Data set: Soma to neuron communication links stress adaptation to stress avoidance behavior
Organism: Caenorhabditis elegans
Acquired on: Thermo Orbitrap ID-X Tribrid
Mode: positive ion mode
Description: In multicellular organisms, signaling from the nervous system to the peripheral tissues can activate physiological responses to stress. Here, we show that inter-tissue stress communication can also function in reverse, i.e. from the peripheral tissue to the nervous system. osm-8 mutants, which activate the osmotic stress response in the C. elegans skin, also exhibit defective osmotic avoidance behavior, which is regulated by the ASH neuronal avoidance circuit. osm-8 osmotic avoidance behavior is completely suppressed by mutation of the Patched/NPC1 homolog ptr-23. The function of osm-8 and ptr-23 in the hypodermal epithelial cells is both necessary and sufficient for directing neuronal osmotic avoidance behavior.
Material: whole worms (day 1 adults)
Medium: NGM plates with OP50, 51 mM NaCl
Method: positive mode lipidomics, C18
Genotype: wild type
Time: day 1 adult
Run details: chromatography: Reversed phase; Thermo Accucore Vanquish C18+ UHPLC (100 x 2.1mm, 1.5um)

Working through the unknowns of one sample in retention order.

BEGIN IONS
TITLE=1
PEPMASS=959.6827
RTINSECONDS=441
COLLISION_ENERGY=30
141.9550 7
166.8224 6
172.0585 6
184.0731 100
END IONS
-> Best ion formula, uncertain: C48H101N2O12P2+.
Annotated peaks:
  184.0731 = C5H15NO4P+

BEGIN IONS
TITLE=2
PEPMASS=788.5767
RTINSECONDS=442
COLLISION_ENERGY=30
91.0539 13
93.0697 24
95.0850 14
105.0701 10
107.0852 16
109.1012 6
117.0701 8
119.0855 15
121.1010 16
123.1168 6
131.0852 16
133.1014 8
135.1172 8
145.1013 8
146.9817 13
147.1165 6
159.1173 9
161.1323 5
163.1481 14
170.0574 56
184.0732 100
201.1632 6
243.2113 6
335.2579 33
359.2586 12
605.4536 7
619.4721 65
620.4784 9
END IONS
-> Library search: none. No formula scored well. By mass alone: 163.1481 C12H19+, 161.1323 C12H17+, 147.1165 C11H15+, 145.1013 C11H13+, 133.1014 C10H13+, 131.0852 C10H11+, 123.1168 C9H15+, 121.1010 C9H13+, 119.0855 C9H11+, 117.0701 C9H9+, 109.1012 C8H13+, 107.0852 C8H11+, 105.0701 C8H9+, 95.0850 C7H11+, 93.0697 C7H9+, 91.0539 C7H7+. The spectrum may be mixed.

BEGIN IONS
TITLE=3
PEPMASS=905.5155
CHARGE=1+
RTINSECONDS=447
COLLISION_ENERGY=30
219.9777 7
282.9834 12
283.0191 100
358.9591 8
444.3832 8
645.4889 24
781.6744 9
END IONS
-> Likely the lipid PI 38:6 (C47H79O13P, [M+Na]+).
Annotated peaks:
  283.0191 = C6H13NaO9P+
  645.4889 = C34H70NaO9+

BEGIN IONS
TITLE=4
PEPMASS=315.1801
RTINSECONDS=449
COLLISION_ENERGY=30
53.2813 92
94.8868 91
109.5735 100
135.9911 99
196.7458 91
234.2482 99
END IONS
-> Best ion formula, uncertain: C16H27O6+. Another ion of the same compound would help confirm this. Much of the strong signal is not assigned to this ion.

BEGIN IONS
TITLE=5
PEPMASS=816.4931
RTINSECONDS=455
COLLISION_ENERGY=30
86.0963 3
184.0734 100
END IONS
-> Likely the lipid PC 36:6 (C44H76NO8P, [M+K]+). Another ion of the same compound would help confirm this. The spectrum may be mixed.

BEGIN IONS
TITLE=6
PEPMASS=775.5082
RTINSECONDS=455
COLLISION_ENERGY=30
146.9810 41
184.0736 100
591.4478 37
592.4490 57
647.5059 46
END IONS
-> Best ion formula, uncertain: C42H74NNaO8P+. The selected precursor is its M+1 isotope peak.

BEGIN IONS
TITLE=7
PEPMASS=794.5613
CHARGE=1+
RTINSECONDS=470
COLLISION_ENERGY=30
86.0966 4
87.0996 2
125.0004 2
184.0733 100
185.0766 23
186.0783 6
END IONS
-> Best ion formula, uncertain: C45H79NO8P+.

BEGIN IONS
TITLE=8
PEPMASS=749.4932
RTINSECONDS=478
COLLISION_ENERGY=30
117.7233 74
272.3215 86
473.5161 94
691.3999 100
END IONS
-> Best ion formula, uncertain: C42H71NO8P+. The selected precursor is its M+1 isotope peak.
